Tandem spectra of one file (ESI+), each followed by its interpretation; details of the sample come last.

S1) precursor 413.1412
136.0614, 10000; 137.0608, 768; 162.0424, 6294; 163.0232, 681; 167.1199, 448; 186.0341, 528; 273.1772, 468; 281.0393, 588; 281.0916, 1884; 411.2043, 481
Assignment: Tentatively N6-Threonylcarbamoyladenosine, CC(O)C(NC(=O)Nc1ncnc2c1ncn2C1OC(CO)C(O)C1O)C(=O)O (C15H20N6O8, [M+H]+). Likely class: Purine nucleosides. Retention 140 s.
Peak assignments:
  137.0608: C8H9O2+
Candidates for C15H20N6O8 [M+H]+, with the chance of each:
  N6-Threonylcarbamoyladenosine, CC(O)C(NC(=O)Nc1ncnc2c1ncn2C1OC(CO)C(O)C1O)C(=O)O (0.68)
  none of these (0.32)

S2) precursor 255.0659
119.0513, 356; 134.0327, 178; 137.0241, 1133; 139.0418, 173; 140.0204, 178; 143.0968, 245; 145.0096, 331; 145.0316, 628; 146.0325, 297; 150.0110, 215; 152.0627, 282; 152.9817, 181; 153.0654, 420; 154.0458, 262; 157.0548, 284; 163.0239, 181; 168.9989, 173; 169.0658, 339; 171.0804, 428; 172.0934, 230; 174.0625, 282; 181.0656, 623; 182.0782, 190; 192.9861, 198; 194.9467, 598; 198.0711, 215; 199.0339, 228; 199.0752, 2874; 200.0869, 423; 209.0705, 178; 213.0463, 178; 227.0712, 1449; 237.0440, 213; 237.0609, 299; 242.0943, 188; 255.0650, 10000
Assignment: Ion C15H11O4+, likely [M+H]+ of C15H10O4; structure open. Retention 227 s.
Peak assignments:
  137.0241: C7H5O3+
  169.0658: C12H9O+ (loss of C3H2O3)
  171.0804: C12H11O+ (loss of C3O3)
  181.0656: C13H9O+ (loss of C2H2O3)
  199.0752: C13H11O2+ (loss of C2O2)
  227.0712: C14H11O3+ (loss of CO)
  255.0650: precursor
Candidates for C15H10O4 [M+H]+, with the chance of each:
  Daidzein, O=c1c(-c2ccc(O)cc2)coc2cc(O)ccc12 (0.38)
  Hispidol, O=C1C(=Cc2ccc(O)cc2)Oc2cc(O)ccc21 (0.10)
  none of these (0.52)

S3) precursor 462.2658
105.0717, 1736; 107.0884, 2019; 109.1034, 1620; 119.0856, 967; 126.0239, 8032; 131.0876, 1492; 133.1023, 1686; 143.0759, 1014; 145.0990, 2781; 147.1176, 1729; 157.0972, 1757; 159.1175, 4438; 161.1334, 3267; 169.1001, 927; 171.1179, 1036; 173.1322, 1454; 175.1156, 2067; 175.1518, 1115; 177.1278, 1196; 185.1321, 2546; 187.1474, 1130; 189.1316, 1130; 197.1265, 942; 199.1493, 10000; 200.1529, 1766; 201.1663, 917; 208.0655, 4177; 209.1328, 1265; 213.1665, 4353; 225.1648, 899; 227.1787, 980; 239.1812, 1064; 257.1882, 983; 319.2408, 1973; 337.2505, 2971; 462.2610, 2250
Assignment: Ion formula probably C26H40NO4S+. Retention 231 s.
Peak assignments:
  105.0717: C5H13S+
  119.0856: C9H11+
  131.0876: C7H15S+
  133.1023: C10H13+
  147.1176: C11H15+
  159.1175: C12H15+
  161.1334: C12H17+
  169.1001: C13H13+
  171.1179: C13H15+
  173.1322: C13H17+
  175.1156: C9H19OS+
  175.1518: C10H23S+
  177.1278: C12H17O+
  185.1321: C14H17+
  187.1474: C14H19+
  189.1316: C10H21OS+
  201.1663: C12H25S+
  209.1328: C16H17+
  213.1665: C13H25S+
  227.1787: C17H23+
  257.1882: C18H25O+
  319.2408: C24H31+
  337.2505: C24H33O+

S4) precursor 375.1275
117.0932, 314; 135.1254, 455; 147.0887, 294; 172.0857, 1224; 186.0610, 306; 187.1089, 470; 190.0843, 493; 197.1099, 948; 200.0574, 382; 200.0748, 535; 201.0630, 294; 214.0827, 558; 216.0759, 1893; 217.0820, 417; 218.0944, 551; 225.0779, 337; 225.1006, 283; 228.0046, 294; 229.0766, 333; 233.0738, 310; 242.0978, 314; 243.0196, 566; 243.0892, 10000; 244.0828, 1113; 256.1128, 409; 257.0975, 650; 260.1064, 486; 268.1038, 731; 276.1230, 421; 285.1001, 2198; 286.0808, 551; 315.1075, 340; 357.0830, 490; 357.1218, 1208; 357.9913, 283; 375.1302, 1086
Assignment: Ion C17H19N4O6+, likely [M+H]+ of C17H18N4O6; structure open. Likely class: Pteridines and derivatives. A better scan would help confirm this. Retention 173 s.
Peak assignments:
  172.0857: C10H10N3+
  214.0827: C8H12N3O4+
  216.0759: C11H10N3O2+
  218.0944: C16H12N+
  244.0828: C10H14NO6+
  276.1230: C15H18NO4+ (loss of C2HN3O2)
  285.1001: C14H13N4O3+ (loss of C3H6O3)
  286.0808: C14H12N3O4+ (loss of C3H7NO2)
  357.1218: C17H17N4O5+ (loss of H2O)
  375.1302: precursor
Candidates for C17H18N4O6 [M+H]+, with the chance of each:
  Cc1cc2nc3c(=O)[nH]c(=O)nc-3n(CC(O)C(O)C(=O)CO)c2cc1C (0.24)
  Cc1cc2nc3c(=O)[nH]c(=O)nc-3n(CC3OC(O)C(O)C3O)c2cc1C (0.06)
  none of these (0.70)

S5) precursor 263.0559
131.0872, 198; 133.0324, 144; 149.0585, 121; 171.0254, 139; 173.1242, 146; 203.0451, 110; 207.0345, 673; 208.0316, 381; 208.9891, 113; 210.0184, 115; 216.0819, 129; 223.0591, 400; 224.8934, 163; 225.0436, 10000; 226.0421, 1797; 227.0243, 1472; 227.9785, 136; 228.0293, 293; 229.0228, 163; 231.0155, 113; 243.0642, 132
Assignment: Reads as siloxane background ion. Retention 280 s.

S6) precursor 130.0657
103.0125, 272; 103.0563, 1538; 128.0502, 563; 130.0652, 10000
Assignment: The ion is C9H8N+. A better scan would help confirm this. Retention 71 s.

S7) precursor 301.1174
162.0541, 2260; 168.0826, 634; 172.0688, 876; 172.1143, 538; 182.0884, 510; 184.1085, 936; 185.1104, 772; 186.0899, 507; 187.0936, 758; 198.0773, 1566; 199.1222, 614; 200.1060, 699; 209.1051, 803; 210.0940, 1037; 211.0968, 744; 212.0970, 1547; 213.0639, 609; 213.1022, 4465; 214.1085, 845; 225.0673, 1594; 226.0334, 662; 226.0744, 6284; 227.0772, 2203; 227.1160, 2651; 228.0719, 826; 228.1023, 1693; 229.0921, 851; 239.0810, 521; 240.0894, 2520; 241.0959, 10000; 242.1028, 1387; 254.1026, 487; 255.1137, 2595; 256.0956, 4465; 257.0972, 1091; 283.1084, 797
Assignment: Ion C16H17N2O4+, likely [M+H]+ of C16H16N2O4; structure open. Retention 199 s.
Peak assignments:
  162.0541: C9H8NO2+
  186.0899: C12H12NO+
  198.0773: C9H12NO4+
  199.1222: C13H15N2+
  200.1060: C13H14NO+
  209.1051: C14H13N2+ (loss of C2H4O4)
  213.0639: C12H9N2O2+ (loss of C4H8O2)
  213.1022: C13H13N2O+ (loss of C3H4O3)
  225.0673: C13H9N2O2+ (loss of C3H8O2)
  227.1160: C14H15N2O+ (loss of C2H2O3)
  228.1023: C14H14NO2+ (loss of C2H3NO2)
  239.0810: C14H11N2O2+ (loss of C2H6O2)
  241.0959: C14H13N2O2+ (loss of C2H4O2)
  255.1137: C15H15N2O2+ (loss of CH2O2)
  256.0956: C15H14NO3+ (loss of CH3NO)
  283.1084: C16H15N2O3+ (loss of H2O)
Candidates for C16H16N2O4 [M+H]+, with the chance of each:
  C=CC1=C(C)C(=CC2=NC(=O)C(CCC(=O)O)=C2C)NC1=O (0.14)
  CCc1cc(=O)n(C)c2c1C(=O)C1=C(NC(O)C=C1C)C2=O (0.04)
  none of these (0.82)

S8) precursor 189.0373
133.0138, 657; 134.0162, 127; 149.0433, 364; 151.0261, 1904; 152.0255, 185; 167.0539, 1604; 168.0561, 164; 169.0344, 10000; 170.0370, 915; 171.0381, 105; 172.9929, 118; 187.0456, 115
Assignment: Ion formula probably C5H10NaO6+. This ion alone may not settle the call. Much of the strong signal is not assigned to this ion. Retention 185 s.

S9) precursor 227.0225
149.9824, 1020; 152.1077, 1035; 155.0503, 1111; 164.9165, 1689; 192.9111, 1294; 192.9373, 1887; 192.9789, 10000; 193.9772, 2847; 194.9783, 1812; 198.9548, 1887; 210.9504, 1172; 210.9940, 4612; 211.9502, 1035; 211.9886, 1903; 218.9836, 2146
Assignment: Reads as inorganic or metal-containing ion. Retention 146 s.

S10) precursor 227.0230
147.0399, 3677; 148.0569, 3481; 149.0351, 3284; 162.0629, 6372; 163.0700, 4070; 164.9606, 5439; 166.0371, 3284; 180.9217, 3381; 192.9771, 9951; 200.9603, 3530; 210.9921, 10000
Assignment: The ion is C12H9ClNaO+. This ion alone may not settle the call. Much of the strong signal is not assigned to this ion. Retention 177 s.

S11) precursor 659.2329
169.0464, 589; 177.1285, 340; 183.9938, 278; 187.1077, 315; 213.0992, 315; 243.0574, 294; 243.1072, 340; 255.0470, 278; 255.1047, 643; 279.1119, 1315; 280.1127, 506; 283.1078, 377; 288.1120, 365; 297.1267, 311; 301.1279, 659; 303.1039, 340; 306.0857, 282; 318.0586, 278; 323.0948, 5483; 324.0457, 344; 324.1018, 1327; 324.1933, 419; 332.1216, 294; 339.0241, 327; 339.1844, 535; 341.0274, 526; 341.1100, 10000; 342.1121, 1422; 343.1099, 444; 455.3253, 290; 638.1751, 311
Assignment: Ion formula probably C32H36N4NaO10+. Retention 206 s.

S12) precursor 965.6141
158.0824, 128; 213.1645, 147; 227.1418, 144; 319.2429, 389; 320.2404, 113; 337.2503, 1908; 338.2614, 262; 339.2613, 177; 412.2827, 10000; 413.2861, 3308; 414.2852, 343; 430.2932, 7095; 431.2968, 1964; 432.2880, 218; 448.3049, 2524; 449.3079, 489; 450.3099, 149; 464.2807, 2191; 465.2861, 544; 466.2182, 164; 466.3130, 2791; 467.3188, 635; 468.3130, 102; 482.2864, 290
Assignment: Ion C54H93O10S2+, likely [2M+H]+ of C27H46O5S; structure open. Likely class: Steroids and steroid derivatives. This ion alone may not settle the call. Retention 272 s.
Peak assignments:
  337.2503: C24H33O+

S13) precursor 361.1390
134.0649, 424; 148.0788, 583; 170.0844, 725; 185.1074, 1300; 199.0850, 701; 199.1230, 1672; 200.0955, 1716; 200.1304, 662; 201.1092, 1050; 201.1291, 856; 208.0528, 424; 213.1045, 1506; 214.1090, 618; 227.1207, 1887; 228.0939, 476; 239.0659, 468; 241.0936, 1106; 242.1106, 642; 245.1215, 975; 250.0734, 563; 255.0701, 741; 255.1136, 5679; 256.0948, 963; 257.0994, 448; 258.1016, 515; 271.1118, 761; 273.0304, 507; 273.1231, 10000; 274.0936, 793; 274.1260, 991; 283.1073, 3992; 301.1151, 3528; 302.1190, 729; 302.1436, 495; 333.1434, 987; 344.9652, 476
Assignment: Ion C18H21N2O6+, likely [M+H]+ of C18H20N2O6; structure open. Retention 212 s.
Peak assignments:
  185.1074: C12H13N2+
  199.0850: C12H11N2O+
  199.1230: C13H15N2+
  239.0659: C10H11N2O5+
  255.1136: C15H15N2O2+
  256.0948: C15H14NO3+
  273.1231: C15H17N2O3+ (loss of C3H4O3)
  283.1073: C16H15N2O3+ (loss of C2H6O3)
  301.1151: C16H17N2O4+ (loss of C2H4O2)
  333.1434: C17H21N2O5+ (loss of CO)

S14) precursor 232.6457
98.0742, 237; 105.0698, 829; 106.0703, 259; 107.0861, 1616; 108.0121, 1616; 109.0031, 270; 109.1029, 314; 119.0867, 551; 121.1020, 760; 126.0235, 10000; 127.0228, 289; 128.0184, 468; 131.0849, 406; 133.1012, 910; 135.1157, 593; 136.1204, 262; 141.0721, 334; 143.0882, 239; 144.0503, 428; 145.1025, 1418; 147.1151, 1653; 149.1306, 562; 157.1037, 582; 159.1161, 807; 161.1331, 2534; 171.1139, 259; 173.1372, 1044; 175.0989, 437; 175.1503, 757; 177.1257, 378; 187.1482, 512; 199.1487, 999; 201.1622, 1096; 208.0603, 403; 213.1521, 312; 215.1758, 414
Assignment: Formula: undetermined. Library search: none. Retention 279 s.

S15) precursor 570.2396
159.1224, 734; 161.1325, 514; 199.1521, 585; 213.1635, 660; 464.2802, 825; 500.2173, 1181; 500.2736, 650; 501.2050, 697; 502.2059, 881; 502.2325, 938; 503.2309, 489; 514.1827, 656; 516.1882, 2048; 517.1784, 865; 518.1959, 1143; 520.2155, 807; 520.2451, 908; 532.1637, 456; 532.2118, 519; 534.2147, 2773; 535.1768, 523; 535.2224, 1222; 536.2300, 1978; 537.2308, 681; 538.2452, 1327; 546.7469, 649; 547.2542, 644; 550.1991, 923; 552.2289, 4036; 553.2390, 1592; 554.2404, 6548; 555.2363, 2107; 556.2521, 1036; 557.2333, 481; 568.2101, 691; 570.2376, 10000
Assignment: Precursor loses H2O to 552.2289. Low-mass fragments fit 161.1325 C12H17+, 159.1224 C6H15N4O+. Formula: undetermined. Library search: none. Retention 235 s.

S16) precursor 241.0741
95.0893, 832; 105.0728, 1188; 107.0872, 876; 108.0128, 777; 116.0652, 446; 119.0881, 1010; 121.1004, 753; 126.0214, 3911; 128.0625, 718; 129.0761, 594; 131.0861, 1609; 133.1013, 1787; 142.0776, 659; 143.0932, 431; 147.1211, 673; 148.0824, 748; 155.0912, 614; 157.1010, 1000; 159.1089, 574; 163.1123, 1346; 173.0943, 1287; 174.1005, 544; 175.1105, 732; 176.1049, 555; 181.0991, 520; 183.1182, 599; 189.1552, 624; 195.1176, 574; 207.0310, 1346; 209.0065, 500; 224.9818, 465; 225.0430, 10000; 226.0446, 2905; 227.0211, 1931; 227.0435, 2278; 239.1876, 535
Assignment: Reads as siloxane background ion. A better scan would help confirm this. Retention 281 s.

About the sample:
Source given for the study: animalia
MS platform: maXis
Preparation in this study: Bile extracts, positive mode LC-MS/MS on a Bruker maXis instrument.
Run details: material: bile; method: positive mode LC-MS/MS, maXis
Title: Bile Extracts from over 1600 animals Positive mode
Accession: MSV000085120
